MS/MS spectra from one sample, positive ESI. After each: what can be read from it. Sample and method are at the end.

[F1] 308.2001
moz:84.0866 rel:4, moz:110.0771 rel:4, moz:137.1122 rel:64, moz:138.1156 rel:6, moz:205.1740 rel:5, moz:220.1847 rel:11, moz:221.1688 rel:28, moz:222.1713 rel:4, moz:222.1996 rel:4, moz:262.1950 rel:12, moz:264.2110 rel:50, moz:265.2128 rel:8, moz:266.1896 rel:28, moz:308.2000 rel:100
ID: Ion formula probably C16H26N3O3+. A better scan would help confirm this. Retention time: 2.6 min.

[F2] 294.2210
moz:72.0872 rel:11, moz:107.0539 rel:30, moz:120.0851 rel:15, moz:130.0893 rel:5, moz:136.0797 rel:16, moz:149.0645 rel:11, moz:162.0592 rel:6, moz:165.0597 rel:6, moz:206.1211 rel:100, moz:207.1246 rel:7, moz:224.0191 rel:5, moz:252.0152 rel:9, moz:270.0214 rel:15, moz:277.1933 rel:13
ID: Ion formula probably C16H28N3O2+. A better scan would help confirm this. Much of the strong signal is not assigned to this ion. Retention time: 0.9 min.

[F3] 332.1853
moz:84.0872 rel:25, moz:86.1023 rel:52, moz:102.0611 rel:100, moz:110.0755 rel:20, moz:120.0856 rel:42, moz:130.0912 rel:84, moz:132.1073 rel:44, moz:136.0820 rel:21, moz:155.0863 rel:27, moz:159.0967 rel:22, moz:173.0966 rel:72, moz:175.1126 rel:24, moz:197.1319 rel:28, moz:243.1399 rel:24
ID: C14H26N3O6+; most likely C14H25N3O6 as [M+H]+. No structure assigned. Much of the strong signal is not assigned to this ion. Retention time: 2.6 min.

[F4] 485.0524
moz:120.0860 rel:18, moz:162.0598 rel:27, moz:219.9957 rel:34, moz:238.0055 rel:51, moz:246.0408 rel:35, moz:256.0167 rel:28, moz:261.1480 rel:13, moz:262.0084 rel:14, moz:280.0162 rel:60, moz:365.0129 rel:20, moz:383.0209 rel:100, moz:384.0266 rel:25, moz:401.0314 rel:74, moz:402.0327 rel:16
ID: Tentative formulas, best first: C18H17N2O12S+, score 0.08. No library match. Retention time: 0.9 min.

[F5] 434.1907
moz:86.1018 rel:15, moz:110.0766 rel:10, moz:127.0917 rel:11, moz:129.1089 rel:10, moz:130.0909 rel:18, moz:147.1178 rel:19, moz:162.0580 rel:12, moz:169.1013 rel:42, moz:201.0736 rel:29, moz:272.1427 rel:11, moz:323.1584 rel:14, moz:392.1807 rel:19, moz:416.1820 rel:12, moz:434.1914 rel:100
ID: C17H32N5O4S2+; most likely C17H31N5O4S2 as [M+H]+. No structure assigned. A better scan would help confirm this. Retention time: 0.7 min.
Peak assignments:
  147.1178 C11H15+
  169.1013 C13H13+
  201.0736 C13H13S+
  392.1807 C15H30N5O3S2+
  416.1820 C17H30N5O3S2+
  434.1914 precursor

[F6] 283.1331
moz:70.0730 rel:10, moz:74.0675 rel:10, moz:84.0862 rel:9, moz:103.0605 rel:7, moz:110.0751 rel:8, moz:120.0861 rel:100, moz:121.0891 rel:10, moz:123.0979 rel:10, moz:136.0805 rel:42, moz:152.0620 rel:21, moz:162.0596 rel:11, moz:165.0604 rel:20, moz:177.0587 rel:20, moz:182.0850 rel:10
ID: Ion formula probably C13H19N2O5+. Retention time: 0.9 min.

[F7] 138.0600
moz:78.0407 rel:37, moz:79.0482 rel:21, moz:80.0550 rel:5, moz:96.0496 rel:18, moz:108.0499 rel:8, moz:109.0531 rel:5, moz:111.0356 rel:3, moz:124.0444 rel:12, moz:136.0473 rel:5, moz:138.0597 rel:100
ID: Neutral losses: CH2O to 108.0499, C2H2O to 96.0496. No formula scored well. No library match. Retention time: 2.5 min.

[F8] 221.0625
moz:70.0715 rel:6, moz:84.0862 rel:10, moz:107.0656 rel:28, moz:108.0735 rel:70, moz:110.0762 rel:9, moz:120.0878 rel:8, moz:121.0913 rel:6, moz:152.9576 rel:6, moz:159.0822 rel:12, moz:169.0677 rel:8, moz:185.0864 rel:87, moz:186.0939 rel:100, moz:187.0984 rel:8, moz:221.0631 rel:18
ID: Ion formula probably C9H15Cl2N2+. A better scan would help confirm this. Retention time: 2.3 min.
Peak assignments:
  185.0864 C9H14ClN2+
  221.0631 precursor

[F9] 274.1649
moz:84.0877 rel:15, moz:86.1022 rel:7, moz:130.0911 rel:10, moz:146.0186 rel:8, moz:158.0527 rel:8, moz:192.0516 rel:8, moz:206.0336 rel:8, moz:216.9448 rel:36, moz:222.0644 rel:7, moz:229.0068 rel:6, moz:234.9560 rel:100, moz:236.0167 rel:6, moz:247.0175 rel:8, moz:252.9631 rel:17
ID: Reads as inorganic or metal-containing ion. A better scan would help confirm this. Retention time: 1.2 min.

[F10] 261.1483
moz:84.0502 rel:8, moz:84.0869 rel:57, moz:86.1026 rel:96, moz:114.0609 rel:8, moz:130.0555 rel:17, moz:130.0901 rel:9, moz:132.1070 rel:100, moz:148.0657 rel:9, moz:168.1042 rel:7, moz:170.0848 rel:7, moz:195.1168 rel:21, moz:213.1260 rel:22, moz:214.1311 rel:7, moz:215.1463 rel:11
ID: Ion formula probably C11H21N2O5+. A better scan would help confirm this. Much of the strong signal is not assigned to this ion. Retention time: 0.6 min.

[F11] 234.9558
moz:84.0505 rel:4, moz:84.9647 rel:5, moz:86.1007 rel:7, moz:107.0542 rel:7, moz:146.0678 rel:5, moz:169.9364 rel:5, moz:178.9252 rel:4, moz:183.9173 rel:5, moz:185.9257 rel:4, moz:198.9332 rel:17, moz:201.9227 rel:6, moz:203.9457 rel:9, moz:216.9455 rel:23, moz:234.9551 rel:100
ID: Reads as inorganic or metal-containing ion. A better scan would help confirm this. Retention time: 1.6 min.

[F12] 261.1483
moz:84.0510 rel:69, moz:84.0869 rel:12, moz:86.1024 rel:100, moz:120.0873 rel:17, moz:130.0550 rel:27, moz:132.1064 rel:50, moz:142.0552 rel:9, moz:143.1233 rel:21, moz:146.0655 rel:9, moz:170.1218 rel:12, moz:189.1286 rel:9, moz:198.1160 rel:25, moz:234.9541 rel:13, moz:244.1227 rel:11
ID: Neutral losses: NH3 to 244.1227, C5H7NO3 to 132.1064. No formula scored well. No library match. Retention time: 2.4 min.

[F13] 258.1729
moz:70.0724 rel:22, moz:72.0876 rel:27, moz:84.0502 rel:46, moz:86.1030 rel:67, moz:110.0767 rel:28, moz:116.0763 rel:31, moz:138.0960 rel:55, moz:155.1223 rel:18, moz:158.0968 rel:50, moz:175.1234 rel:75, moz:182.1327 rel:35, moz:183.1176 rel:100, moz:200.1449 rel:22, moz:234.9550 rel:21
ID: No formula scored well. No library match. Retention time: 2.6 min.

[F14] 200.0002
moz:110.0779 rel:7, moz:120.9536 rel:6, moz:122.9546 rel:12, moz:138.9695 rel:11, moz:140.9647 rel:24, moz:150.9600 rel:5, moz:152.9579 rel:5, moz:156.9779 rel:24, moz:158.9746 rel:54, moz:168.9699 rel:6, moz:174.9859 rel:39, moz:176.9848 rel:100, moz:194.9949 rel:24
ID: Reads as inorganic or metal-containing ion. Retention time: 1.6 min.

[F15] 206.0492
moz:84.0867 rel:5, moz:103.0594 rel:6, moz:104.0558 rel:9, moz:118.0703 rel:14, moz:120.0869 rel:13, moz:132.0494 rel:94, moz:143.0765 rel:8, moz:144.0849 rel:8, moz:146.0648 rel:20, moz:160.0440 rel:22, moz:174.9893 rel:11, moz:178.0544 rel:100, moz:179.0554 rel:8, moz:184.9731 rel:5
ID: C7H12NO4S+; most likely C7H11NO4S as [M+H]+. No structure assigned. A better scan would help confirm this. Retention time: 2.6 min.
Peak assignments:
  103.0594 C5H11S+
  118.0703 C5H12NS+
  132.0494 C5H10NOS+
  160.0440 C6H10NO2S+
  178.0544 C6H12NO3S+

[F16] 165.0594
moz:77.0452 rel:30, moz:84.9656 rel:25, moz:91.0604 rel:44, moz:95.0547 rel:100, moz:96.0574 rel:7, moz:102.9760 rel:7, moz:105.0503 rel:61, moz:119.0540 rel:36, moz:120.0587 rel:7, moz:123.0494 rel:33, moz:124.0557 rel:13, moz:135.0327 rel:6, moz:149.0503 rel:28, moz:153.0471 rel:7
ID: Neutral losses: C2H2O to 123.0494, CH2O2 to 119.0540. No formula scored well. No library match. Retention time: 0.5 min.

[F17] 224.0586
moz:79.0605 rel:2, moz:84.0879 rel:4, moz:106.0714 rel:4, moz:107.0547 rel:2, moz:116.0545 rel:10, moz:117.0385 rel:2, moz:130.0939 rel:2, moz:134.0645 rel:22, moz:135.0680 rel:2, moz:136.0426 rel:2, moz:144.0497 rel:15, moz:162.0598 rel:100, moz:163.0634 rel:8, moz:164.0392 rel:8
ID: Ion formula probably C10H10NO5+. A better scan would help confirm this. Much of the strong signal is not assigned to this ion. Retention time: 0.6 min.

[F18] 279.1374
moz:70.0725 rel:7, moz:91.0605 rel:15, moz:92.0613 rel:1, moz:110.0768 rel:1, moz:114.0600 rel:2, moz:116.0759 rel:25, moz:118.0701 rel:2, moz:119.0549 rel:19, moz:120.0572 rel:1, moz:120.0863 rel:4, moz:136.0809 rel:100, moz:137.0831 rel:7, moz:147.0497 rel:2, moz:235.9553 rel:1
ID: Ion formula probably C14H19N2O4+. A better scan would help confirm this. Much of the strong signal is not assigned to this ion. Retention time: 2.3 min.

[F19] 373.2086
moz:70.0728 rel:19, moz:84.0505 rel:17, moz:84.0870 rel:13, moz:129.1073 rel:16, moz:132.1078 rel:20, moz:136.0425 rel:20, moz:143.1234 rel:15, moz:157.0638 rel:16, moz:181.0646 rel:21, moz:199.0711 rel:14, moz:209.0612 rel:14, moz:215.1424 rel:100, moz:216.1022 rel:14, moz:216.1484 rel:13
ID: No formula scored well. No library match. Retention time: 2.4 min.

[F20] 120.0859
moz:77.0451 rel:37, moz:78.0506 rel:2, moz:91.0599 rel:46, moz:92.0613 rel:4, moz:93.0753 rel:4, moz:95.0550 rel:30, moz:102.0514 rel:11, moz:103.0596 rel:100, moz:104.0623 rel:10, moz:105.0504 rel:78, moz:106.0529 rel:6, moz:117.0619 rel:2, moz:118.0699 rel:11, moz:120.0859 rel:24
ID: Ion formula probably C5H14NS+. This spectrum alone may not be enough to confirm it. Much of the strong signal is not assigned to this ion. Retention time: 0.9 min.

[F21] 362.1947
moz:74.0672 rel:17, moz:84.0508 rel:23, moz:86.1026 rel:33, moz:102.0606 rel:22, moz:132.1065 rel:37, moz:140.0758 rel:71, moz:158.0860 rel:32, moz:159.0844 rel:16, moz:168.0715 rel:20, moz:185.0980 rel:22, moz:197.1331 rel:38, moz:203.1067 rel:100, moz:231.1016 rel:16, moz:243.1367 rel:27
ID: C15H28N3O7+; most likely C15H27N3O7 as [M+H]+. No structure assigned. Much of the strong signal is not assigned to this ion. Retention time: 2.6 min.

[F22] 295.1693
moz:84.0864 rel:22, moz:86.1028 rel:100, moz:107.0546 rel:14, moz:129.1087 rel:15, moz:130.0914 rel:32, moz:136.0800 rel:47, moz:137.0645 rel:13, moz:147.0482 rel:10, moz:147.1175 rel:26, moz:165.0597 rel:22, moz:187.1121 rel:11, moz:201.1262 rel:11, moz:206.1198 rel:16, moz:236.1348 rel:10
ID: Ion formula probably C15H23N2O4+. A better scan would help confirm this. Much of the strong signal is not assigned to this ion. Retention time: 2.6 min.

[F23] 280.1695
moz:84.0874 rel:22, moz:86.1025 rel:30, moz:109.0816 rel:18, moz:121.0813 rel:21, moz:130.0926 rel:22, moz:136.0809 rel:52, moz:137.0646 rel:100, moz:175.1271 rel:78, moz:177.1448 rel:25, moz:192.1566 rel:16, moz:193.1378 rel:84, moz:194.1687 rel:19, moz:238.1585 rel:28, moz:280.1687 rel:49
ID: Ion formula probably C14H22N3O3+. A better scan would help confirm this. Much of the strong signal is not assigned to this ion. Retention time: 2.7 min.

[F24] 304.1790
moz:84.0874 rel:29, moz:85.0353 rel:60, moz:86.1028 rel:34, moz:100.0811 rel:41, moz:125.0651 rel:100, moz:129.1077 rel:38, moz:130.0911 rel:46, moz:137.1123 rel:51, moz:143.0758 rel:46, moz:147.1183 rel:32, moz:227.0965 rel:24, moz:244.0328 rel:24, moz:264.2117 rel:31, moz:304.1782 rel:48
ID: Ion formula C14H26NO6+; adduct and structure open. Much of the strong signal is not assigned to this ion. Retention time: 2.6 min.

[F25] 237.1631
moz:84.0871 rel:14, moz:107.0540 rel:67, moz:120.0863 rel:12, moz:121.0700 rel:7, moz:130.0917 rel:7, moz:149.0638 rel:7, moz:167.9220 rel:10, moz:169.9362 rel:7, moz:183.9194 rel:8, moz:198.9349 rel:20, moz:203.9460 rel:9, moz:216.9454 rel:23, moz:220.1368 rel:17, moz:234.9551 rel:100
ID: Ion formula probably C13H21N2O2+. This spectrum alone may not be enough to confirm it. Much of the strong signal is not assigned to this ion. Retention time: 1.9 min.

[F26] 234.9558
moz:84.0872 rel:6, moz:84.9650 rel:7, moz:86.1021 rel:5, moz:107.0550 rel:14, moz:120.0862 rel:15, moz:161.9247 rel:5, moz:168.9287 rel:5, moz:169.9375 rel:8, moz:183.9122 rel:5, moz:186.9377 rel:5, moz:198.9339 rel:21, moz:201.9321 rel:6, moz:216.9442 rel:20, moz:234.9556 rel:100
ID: Reads as inorganic or metal-containing ion. A better scan would help confirm this. Retention time: 2.0 min.

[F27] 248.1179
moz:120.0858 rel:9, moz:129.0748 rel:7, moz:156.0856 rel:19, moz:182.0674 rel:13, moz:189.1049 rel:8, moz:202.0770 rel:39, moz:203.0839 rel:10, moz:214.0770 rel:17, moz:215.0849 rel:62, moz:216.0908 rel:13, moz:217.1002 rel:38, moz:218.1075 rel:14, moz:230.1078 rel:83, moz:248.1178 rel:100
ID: Neutral losses: H2O to 230.1078, CH2O to 218.1075, C2H6O to 202.0770. No formula scored well. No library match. Retention time: 2.6 min.

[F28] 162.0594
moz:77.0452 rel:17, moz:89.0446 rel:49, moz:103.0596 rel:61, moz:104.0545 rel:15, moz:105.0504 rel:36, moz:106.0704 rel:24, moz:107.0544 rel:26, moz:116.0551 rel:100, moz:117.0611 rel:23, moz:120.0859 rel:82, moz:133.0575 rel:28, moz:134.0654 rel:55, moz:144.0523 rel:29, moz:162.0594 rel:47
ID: C6H12NO2S+; most likely C6H11NO2S as [M+H]+. No structure assigned. A better scan would help confirm this. Retention time: 0.8 min.
Peak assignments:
  103.0596 C5H11S+
  104.0545 C4H10NS+
  106.0704 C4H12NS+
  107.0544 C4H11OS+
  116.0551 C5H10NS+
  134.0654 C5H12NOS+
  162.0594 precursor

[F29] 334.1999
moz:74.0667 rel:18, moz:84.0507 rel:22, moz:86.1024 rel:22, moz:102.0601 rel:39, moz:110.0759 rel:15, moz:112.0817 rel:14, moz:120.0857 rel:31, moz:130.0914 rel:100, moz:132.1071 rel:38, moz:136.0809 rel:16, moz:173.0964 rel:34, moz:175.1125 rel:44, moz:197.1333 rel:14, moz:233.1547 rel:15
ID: Tentative formulas, best first: C16H33NO2PS+, score 0.11. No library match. Retention time: 2.6 min.

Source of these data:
Sample origin: Mus musculus
MS platform: impact
Latitude and longitude as deposited: 32.84 N, 117.26 W
Treatment: uninfected control
Material: feces
Infection phase: post
Method: LC-MS C18 positive ESI, maXis Impact
Time: day 7 post-infection
Health: healthy
Extract: 50% methanol
